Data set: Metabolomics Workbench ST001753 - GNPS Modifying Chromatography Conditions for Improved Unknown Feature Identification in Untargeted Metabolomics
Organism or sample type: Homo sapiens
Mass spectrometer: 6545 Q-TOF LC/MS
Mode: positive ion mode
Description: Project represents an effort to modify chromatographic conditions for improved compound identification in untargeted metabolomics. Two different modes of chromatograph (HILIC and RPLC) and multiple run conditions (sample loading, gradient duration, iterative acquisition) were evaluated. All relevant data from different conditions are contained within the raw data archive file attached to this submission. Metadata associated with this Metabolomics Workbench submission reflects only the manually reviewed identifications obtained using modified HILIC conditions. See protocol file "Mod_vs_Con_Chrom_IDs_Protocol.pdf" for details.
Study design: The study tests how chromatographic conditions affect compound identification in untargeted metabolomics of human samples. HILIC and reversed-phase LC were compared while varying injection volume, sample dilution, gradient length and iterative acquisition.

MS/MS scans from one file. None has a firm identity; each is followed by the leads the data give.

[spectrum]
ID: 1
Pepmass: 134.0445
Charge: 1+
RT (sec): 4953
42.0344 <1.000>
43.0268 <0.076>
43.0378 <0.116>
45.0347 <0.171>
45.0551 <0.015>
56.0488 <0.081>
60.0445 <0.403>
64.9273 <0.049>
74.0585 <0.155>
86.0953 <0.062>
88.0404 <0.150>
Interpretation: Tentative composition C4H8NO4+. The call may need more than this one scan. Estimated probability 0.70.
Possible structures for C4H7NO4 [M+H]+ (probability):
Iminodiacetic acid, O=C(O)CNCC(=O)O 0.46
other 0.54
Annotated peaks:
m/z 60.0445 C2H6NO+ loss of C2H2O3
m/z 56.0488 C3H6N+ loss of CH2O4
m/z 42.0344 C2H4N+ loss of C2H4O4

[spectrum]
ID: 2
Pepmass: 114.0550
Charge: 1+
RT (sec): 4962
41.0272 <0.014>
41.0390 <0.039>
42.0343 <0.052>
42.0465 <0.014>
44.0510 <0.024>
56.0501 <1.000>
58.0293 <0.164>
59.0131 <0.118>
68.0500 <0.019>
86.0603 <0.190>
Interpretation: C5H8NO2+; most likely C5H7NO2 as [M+H]+. No structure assigned. Estimated probability 0.87.
Possible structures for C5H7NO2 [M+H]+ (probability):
N-Methylsuccinimide, CN1C(=O)CCC1=O 0.34
2-ethylidene-1,3-oxazolidin-4-one, CC=C1NC(=O)CO1 0.03
other 0.63
Annotated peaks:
m/z 86.0603 C4H8NO+ loss of CO
m/z 59.0131 C2H3O2+ loss of C3H5N
m/z 58.0293 C2H4NO+ loss of C3H4O
m/z 56.0501 C3H6N+ loss of C2H2O2
m/z 42.0343 C2H4N+ loss of C3H4O2

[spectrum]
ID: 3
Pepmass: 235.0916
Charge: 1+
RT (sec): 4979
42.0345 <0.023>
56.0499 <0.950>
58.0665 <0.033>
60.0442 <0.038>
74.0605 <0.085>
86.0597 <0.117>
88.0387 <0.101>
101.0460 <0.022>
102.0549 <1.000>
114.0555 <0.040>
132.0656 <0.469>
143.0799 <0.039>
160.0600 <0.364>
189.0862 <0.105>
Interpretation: [M+H]+ of C8H14N2O6, probably Ethylenediaminetriacetic acid, O=C(O)CNCCN(CC(=O)O)CC(=O)O. Class: Carboxylic acids and derivatives. Estimated probability 0.70.
Possible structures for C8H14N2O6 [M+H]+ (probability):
Ethylenediaminetriacetic acid, O=C(O)CNCCN(CC(=O)O)CC(=O)O 0.70
other 0.30
Annotated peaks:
m/z 189.0862 C7H13N2O4+ loss of CH2O2
m/z 160.0600 C6H10NO4+ from *CCN(CC(=O)O)CC(=O)O
m/z 132.0656 C5H10NO3+ loss of C3H5NO3
m/z 102.0549 C4H8NO2+ from *CCNCC(=O)O
m/z 88.0387 C3H6NO2+ loss of C5H9NO4
m/z 86.0597 C4H8NO+ loss of C4H7NO5
m/z 74.0605 C3H8NO+ loss of C5H7NO5
m/z 56.0499 C3H6N+ loss of C5H9NO6

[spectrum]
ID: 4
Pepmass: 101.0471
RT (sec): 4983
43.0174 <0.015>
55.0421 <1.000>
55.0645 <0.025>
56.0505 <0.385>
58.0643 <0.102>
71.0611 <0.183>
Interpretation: Mass differences fit CH2O2 to 55.0421.

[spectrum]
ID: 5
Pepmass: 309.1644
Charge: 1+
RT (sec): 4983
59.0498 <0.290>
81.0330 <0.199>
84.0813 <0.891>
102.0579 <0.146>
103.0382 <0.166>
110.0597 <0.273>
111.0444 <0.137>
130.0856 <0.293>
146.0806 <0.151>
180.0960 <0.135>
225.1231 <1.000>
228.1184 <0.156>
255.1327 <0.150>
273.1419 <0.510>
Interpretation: [M+H]+ of C12H24N2O7, probably fructosyl-lysine, NC(CCCCNCC(=O)C(O)C(O)C(O)CO)C(=O)O. Class: Carboxylic acids and derivatives. Estimated probability 0.76.
Possible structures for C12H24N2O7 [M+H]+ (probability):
fructosyl-lysine, NC(CCCCNCC(=O)C(O)C(O)C(O)CO)C(=O)O 0.76
other 0.24
Annotated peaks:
m/z 255.1327 C12H19N2O4+ loss of 3 H2O
m/z 225.1231 C11H17N2O3+ loss of CH8O4
m/z 146.0806 C6H12NO3+ loss of C6H13NO4
m/z 130.0856 C6H12NO2+ from *CCCCC(N)C(=O)O
m/z 111.0444 C6H7O2+ loss of C6H18N2O5
m/z 110.0597 C6H8NO+ loss of C6H17NO6
m/z 103.0382 C4H7O3+
m/z 84.0813 C5H10N+
m/z 81.0330 C5H5O+
m/z 59.0498 C3H7O+

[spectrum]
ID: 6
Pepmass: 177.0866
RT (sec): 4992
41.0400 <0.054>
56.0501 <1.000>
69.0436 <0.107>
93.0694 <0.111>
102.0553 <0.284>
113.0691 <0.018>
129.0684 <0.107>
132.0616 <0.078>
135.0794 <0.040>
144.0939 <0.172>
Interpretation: Tentative composition C6H13N2O4+. The call may need more than this one scan. Estimated probability 0.78.
Possible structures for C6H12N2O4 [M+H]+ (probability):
Ethylenediaminediacetic acid, O=C(O)CNCCNCC(=O)O 0.57
other 0.43
Annotated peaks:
m/z 102.0553 C4H8NO2+ loss of C2H5NO2
m/z 69.0436 C3H5N2+ loss of C3H8O4
m/z 56.0501 C3H6N+ loss of C3H7NO4

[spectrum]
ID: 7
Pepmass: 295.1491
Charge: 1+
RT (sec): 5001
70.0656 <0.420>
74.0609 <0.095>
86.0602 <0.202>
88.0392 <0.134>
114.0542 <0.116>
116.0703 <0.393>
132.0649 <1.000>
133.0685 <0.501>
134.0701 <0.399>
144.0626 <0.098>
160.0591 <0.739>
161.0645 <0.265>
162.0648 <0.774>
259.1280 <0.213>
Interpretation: C11H23N2O7+; most likely C11H22N2O7 as [M+H]+. No structure assigned.

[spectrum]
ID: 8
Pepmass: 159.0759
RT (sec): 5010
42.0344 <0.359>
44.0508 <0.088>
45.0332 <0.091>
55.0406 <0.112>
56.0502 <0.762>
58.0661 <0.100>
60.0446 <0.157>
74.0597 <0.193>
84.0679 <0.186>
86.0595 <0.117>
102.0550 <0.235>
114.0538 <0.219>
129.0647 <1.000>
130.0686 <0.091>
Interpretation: C6H11N2O3+; most likely C6H10N2O3 as [M+H]+. No structure assigned. Estimated probability 0.85.
Annotated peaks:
m/z 129.0647 C5H9N2O2+ loss of CH2O
m/z 114.0538 C5H8NO2+ loss of CH3NO
m/z 102.0550 C4H8NO2+ loss of C2H3NO
m/z 86.0595 C4H8NO+ loss of C2H3NO2
m/z 74.0597 C3H8NO+ loss of C3H3NO2
m/z 60.0446 C2H6NO+ loss of C4H5NO2
m/z 58.0661 C3H8N+ loss of C3H3NO3
m/z 56.0502 C3H6N+ loss of C3H5NO3
m/z 45.0332 C2H5O+ loss of C4H6N2O2
m/z 42.0344 C2H4N+ loss of C4H7NO3

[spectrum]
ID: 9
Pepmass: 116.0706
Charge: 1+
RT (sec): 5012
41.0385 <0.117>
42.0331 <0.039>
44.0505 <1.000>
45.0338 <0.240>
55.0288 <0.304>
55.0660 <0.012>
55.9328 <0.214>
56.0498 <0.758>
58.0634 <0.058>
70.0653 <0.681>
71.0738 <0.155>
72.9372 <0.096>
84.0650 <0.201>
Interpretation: Tentative composition C5H10NO2+. The call may need more than this one scan. Estimated probability 0.84.
Annotated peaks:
m/z 70.0653 C4H8N+ loss of CH2O2
m/z 56.0498 C3H6N+ loss of C2H4O2
m/z 45.0338 C2H5O+ loss of C3H5NO
m/z 41.0385 C3H5+ loss of C2H5NO2

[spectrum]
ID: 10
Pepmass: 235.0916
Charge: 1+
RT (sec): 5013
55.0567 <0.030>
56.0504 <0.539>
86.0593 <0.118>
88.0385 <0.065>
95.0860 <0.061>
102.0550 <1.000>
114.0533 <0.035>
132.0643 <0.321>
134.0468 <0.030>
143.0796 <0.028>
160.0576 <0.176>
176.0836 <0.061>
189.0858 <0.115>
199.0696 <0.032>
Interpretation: Tentatively Ethylenediaminetriacetic acid, O=C(O)CNCCN(CC(=O)O)CC(=O)O (C8H14N2O6, [M+H]+). Class: Carboxylic acids and derivatives. Estimated probability 0.70.
Possible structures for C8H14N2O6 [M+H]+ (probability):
Ethylenediaminetriacetic acid, O=C(O)CNCCN(CC(=O)O)CC(=O)O 0.70
other 0.30
Annotated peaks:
m/z 189.0858 C7H13N2O4+ loss of CH2O2
m/z 102.0550 C4H8NO2+ loss of C4H7NO4
m/z 95.0860 C7H11+ loss of CH4N2O6
m/z 88.0385 C3H6NO2+ loss of C5H9NO4
m/z 86.0593 C4H8NO+ loss of C4H7NO5
m/z 56.0504 C3H6N+ loss of C5H9NO6

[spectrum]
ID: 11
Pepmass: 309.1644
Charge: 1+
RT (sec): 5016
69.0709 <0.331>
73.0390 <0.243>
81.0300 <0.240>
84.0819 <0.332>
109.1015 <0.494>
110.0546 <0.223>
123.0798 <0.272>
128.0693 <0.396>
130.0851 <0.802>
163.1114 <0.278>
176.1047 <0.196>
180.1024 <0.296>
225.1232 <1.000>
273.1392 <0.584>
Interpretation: C12H25N2O7+; most likely C12H24N2O7 as [M+H]+. No structure assigned. Estimated probability 0.86.
Possible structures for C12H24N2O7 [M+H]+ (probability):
fructosyl-lysine, NC(CCCCNCC(=O)C(O)C(O)C(O)CO)C(=O)O 0.35
other 0.65
Annotated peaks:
m/z 225.1232 C11H17N2O3+ loss of CH8O4
m/z 180.1024 C10H14NO2+ loss of C2H11NO5
m/z 163.1114 C11H15O+ loss of CH10N2O6
m/z 123.0798 C8H11O+ loss of C4H14N2O6
m/z 109.1015 C8H13+
m/z 73.0390 C2H5N2O+

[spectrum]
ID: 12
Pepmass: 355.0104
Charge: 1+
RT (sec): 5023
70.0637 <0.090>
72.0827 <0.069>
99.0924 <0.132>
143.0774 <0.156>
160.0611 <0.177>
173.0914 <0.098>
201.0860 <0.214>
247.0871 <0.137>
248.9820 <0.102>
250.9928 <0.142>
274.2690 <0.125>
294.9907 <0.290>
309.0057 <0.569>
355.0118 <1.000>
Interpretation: Mass differences fit CH2O2 to 309.0057, C2H4O2 to 294.9907. Fragments with one fitting formula: 99.0924 C5H11N2+.

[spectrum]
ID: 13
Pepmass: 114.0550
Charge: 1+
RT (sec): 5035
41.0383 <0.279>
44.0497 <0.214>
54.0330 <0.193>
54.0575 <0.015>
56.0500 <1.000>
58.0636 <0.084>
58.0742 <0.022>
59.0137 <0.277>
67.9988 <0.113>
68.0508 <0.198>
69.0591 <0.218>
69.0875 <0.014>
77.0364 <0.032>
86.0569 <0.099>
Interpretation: Tentative composition C5H8NO2+. The call may need more than this one scan. Estimated probability 0.76.
Possible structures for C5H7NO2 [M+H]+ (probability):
N-Methylsuccinimide, CN1C(=O)CCC1=O 0.24
other 0.76
Annotated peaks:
m/z 56.0500 C3H6N+ loss of C2H2O2
m/z 54.0330 C3H4N+ loss of C2H4O2
m/z 44.0497 C2H6N+ loss of C3H2O2
m/z 41.0383 C3H5+ loss of C2H3NO2

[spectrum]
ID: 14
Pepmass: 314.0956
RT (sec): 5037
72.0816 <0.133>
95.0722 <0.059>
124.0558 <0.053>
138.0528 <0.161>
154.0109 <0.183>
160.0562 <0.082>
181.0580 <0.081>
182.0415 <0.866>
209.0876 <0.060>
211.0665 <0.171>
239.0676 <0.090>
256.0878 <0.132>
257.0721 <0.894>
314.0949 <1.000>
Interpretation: Tentative composition C10H17N3NaO7+. Class: Carboxylic acids and derivatives. Estimated probability 0.84.
Annotated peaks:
m/z 314.0949 precursor
m/z 181.0580 C6H10N2NaO3+ loss of C4H7NO4
m/z 154.0109 C4H5NNaO4+ loss of C6H12N2O3
m/z 138.0528 C5H9NNaO2+ loss of C5H8N2O5
m/z 72.0816 C4H10N+

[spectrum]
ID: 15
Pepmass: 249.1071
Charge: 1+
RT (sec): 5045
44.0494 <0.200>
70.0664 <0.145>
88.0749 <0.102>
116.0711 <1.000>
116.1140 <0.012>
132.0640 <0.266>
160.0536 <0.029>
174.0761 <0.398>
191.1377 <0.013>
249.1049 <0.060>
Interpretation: Tentatively 2-[2-[bis(carboxymethyl)amino]ethyl-methylamino]acetic acid, CN(CCN(CC(=O)O)CC(=O)O)CC(=O)O (C9H16N2O6, [M+H]+). Class: Carboxylic acids and derivatives. Estimated probability 0.64.
Possible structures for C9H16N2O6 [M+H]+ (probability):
2-[2-[bis(carboxymethyl)amino]ethyl-methylamino]acetic acid, CN(CCN(CC(=O)O)CC(=O)O)CC(=O)O 0.64
CC(NCCN(CC(=O)O)CC(=O)O)C(=O)O (in silico) 0.03
other 0.33
Annotated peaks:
m/z 174.0761 C7H12NO4+ loss of C2H5NO2
m/z 116.0711 C5H10NO2+ loss of C4H7NO4
m/z 88.0749 C4H10NO+ loss of C5H7NO5
m/z 44.0494 C2H6N+

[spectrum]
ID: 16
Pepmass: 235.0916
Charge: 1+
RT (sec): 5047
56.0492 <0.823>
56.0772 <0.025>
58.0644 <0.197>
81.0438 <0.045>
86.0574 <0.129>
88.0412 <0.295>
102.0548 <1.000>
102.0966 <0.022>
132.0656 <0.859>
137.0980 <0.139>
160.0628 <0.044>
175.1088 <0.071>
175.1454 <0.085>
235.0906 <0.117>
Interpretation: Tentatively Ethylenediaminetriacetic acid, O=C(O)CNCCN(CC(=O)O)CC(=O)O (C8H14N2O6, [M+H]+). Estimated probability 0.67.
Possible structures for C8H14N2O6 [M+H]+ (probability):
Ethylenediaminetriacetic acid, O=C(O)CNCCN(CC(=O)O)CC(=O)O 0.67
other 0.33
Annotated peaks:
m/z 235.0906 precursor
m/z 132.0656 C5H10NO3+ loss of C3H5NO3
m/z 102.0548 C4H8NO2+ loss of C4H7NO4
m/z 81.0438 C4H5N2+ loss of C4H10O6
m/z 58.0644 C3H8N+ loss of C5H7NO6
m/z 56.0492 C3H6N+ loss of C5H9NO6

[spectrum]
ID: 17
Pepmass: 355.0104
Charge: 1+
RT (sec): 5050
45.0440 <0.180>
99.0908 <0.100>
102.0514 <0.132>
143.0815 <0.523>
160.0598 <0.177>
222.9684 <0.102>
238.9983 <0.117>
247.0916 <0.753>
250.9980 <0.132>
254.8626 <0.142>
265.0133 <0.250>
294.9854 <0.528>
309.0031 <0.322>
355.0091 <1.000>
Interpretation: Mass differences fit C5H8O4 to 222.9684. Fragments with one fitting formula: 99.0908 C5H11N2+.

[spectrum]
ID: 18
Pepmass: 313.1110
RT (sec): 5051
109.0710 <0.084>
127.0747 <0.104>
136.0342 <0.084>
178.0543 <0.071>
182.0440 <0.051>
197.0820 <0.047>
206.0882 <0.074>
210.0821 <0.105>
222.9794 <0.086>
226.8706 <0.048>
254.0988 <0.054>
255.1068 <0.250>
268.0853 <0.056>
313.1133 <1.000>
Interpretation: Candidate ion formulas, none certain: C16H17N4OS+ 0.11.

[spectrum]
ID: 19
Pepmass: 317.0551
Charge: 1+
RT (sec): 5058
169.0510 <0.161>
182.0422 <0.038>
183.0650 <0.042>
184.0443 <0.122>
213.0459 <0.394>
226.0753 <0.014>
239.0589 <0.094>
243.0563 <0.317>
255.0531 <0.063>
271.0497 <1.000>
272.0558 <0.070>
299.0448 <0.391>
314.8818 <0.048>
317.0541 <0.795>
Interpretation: Mass differences fit H2O to 299.0448, CH2O2 to 271.0497, C2H2O3 to 243.0563. Candidate ion formulas, none certain: C10H13N4O6S+ 0.27.

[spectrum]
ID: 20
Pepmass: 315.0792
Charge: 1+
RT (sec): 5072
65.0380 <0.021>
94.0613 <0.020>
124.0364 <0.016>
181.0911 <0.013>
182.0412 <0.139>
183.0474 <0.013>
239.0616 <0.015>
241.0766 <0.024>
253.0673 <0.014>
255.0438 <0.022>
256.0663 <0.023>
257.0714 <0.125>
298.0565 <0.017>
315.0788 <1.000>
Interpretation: [M+Na]+ of C10H16N2O8, probably EDTA, O=C(O)CN(CCN(CC(=O)O)CC(=O)O)CC(=O)O.

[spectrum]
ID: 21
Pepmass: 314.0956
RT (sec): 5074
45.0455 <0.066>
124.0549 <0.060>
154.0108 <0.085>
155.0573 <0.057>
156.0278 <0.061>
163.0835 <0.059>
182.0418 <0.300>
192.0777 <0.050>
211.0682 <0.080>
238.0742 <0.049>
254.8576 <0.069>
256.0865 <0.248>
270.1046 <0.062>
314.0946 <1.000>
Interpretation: C10H17N3NaO7+; most likely C10H17N3O7 as [M+Na]+. No structure assigned.

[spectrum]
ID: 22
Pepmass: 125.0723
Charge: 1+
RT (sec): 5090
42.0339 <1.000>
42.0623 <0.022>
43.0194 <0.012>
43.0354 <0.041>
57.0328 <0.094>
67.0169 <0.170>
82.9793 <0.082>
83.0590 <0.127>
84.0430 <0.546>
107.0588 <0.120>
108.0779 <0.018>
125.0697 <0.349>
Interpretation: Fragments with one fitting formula: 57.0328 C3H5O+, 42.0339 C2H4N+.

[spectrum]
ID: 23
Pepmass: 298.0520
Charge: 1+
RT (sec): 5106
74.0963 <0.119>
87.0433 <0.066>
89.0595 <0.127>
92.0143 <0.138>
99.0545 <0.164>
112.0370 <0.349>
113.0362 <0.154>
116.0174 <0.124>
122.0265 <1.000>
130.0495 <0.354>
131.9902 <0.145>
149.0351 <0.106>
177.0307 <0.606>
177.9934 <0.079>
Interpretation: Ion formula C10H13NNaO8+; adduct and structure open. Another ion of the same compound would help confirm this. Some main peaks are unassigned, so the spectrum may be mixed.

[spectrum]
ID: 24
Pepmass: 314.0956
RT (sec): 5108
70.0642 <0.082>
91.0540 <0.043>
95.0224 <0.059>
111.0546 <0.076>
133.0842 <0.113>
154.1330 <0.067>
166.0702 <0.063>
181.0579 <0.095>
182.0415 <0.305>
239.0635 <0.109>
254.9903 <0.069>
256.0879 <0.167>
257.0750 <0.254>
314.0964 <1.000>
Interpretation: C10H17N3NaO7+; most likely C10H17N3O7 as [M+Na]+. No structure assigned. Estimated probability 0.73.
Annotated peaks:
m/z 314.0964 precursor
m/z 239.0635 C8H12N2NaO5+ loss of C2H5NO2
m/z 181.0579 C6H10N2NaO3+ loss of C4H7NO4
m/z 166.0702 C5H12NO5+ loss of C5H5N2NaO2
m/z 111.0546 C5H7N2O+
m/z 95.0224 C2H4N2NaO+
m/z 91.0540 C7H7+
m/z 70.0642 C4H8N+

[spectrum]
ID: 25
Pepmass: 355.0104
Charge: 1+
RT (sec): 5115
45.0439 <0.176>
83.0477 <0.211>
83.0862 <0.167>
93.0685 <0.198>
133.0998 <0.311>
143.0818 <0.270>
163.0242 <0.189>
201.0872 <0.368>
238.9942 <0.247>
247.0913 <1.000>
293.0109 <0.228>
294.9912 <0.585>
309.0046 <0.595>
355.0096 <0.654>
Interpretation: Mass differences fit CH2O2 to 309.0046, C2H4O2 to 294.9912. Fragments with one fitting formula: 83.0862 C6H11+. Candidate ion formulas, none certain: C14H16BrN2O2S+ 0.41.

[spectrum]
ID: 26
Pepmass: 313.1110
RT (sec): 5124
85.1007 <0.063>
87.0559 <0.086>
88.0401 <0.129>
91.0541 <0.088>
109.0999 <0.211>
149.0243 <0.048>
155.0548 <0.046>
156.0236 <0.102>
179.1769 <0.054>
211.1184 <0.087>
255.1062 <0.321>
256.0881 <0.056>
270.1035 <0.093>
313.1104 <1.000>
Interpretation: Fragments with one fitting formula: 91.0541 C7H7+, 88.0401 C3H6NO2+, 87.0559 C3H7N2O+, 85.1007 C6H13+. Often a marker: 91.0541 (benzyl or tropylium); isomers are possible.

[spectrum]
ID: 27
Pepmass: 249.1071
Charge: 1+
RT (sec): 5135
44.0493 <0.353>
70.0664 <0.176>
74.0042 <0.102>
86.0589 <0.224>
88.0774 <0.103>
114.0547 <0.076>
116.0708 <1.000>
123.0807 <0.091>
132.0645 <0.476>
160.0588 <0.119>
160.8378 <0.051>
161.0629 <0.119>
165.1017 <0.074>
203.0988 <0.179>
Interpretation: Tentatively 2-[2-[bis(carboxymethyl)amino]ethyl-methylamino]acetic acid, CN(CCN(CC(=O)O)CC(=O)O)CC(=O)O (C9H16N2O6, [M+H]+). Class: Carboxylic acids and derivatives. Estimated probability 0.64.
Possible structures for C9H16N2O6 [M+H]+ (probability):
2-[2-[bis(carboxymethyl)amino]ethyl-methylamino]acetic acid, CN(CCN(CC(=O)O)CC(=O)O)CC(=O)O 0.64
CC(NCCN(CC(=O)O)CC(=O)O)C(=O)O (in silico) 0.03
other 0.33
Annotated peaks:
m/z 132.0645 C5H10NO3+ loss of C4H7NO3
m/z 123.0807 C8H11O+ loss of CH6N2O5
m/z 116.0708 C5H10NO2+ loss of C4H7NO4
m/z 114.0547 C5H8NO2+ loss of C4H9NO4
m/z 86.0589 C4H8NO+ loss of C5H9NO5
m/z 44.0493 C2H6N+

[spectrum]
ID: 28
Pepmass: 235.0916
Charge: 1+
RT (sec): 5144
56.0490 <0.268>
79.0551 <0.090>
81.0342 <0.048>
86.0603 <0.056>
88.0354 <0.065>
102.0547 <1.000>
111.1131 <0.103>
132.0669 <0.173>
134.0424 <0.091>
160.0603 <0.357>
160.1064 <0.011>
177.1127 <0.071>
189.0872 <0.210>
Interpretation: Tentatively Ethylenediaminetriacetic acid, O=C(O)CNCCN(CC(=O)O)CC(=O)O (C8H14N2O6, [M+H]+). Class: Carboxylic acids and derivatives. Estimated probability 0.70.
Possible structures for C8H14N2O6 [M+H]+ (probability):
Ethylenediaminetriacetic acid, O=C(O)CNCCN(CC(=O)O)CC(=O)O 0.70
other 0.30
Annotated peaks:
m/z 189.0872 C7H13N2O4+ loss of CH2O2
m/z 160.0603 C6H10NO4+ loss of C2H5NO2
m/z 102.0547 C4H8NO2+ loss of C4H7NO4
m/z 86.0603 C4H8NO+ loss of C4H7NO5
m/z 81.0342 C5H5O+ loss of C3H10N2O5
m/z 79.0551 C6H7+ loss of C2H8N2O6
m/z 56.0490 C3H6N+ loss of C5H9NO6

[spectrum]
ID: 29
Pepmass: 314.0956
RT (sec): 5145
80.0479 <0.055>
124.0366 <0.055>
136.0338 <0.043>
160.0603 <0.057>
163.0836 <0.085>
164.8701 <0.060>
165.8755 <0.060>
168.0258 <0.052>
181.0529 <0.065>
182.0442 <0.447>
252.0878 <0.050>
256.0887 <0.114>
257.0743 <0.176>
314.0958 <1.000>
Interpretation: C10H17N3NaO7+; most likely C10H17N3O7 as [M+Na]+. No structure assigned. Estimated probability 0.78.
Possible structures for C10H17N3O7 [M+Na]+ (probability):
NC(=O)CN(CCN(CC(=O)O)CC(=O)O)CC(=O)O 0.10
other 0.90
Annotated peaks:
m/z 314.0958 precursor
m/z 257.0743 C8H14N2NaO6+ loss of C2H3NO
m/z 256.0887 C8H15N3NaO5+ loss of C2H2O2
m/z 182.0442 C8H8NO4+ loss of C2H9N2NaO3
m/z 163.0836 C7H12N2NaO+ loss of C3H5NO6
m/z 160.0603 C6H10NO4+ loss of C4H7N2NaO3
m/z 124.0366 C4H7NNaO2+ loss of C6H10N2O5
m/z 80.0479 C3H7NNa+
